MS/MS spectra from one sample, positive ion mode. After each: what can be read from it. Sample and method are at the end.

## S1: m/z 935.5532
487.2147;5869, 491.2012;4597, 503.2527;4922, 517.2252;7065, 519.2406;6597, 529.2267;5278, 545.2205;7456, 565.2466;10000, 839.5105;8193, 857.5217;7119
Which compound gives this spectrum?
No confident match or formula. RT 556 s.

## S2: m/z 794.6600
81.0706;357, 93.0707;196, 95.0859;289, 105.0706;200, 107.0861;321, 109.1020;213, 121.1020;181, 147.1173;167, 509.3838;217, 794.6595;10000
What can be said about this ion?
Low-mass fragments fit 147.1173 C11H15+, 107.0861 C8H11+, 95.0859 C7H11+. RT 556 s.

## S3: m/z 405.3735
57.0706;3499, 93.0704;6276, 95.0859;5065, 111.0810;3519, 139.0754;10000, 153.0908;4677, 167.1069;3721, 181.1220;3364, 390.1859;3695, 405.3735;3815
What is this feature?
Low-mass fragments fit 111.0810 C7H11O+, 95.0859 C7H11+, 93.0704 C7H9+. RT 556 s.

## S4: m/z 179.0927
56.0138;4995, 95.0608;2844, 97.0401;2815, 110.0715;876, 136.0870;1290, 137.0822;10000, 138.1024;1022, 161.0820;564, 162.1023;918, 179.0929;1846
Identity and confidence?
Low-mass fragments fit 161.0820 C8H9N4+, 137.0822 C6H9N4+, 136.0870 C7H10N3+, 110.0715 C5H8N3+, 97.0401 C4H5N2O+, 95.0608 C5H7N2+. RT 556 s.

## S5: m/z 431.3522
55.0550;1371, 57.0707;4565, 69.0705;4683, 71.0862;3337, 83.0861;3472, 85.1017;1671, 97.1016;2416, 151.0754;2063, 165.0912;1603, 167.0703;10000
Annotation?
Low-mass fragments fit 97.1016 C7H13+, 85.1017 C6H13+, 83.0861 C6H11+, 71.0862 C5H11+. RT 558 s.

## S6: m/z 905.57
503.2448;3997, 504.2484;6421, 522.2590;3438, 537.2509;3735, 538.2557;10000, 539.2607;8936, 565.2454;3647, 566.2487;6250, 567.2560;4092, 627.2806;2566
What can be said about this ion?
Ion formula probably C55H75N4O7+. Class: Tetrapyrroles and derivatives. What was isolated is the M+2 isotope of that ion. RT 558 s.

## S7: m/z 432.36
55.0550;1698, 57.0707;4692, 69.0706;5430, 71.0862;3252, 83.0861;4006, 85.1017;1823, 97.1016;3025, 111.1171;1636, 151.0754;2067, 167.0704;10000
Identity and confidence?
Low-mass fragments fit 111.1171 C8H15+, 97.1016 C7H13+, 85.1017 C6H13+, 83.0861 C6H11+. RT 558 s.

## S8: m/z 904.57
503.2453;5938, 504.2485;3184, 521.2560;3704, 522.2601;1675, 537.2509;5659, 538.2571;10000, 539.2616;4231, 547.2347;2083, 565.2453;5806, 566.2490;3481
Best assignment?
Ion formula probably C55H75N4O7+. What was isolated is the M+1 isotope of that ion. RT 559 s.

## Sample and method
Sample origin: Euphorbiaceae
MS platform: Q-Exactive Plus
Preparation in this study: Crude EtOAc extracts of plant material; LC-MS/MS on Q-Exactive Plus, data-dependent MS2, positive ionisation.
Material: plant crude extract
Extract: ethyl acetate
Method: Q-Exactive Plus, ddMS2, positive mode
Setting: New Caledonia
Project: New Caledonian Euphorbiaceae part2
Accession: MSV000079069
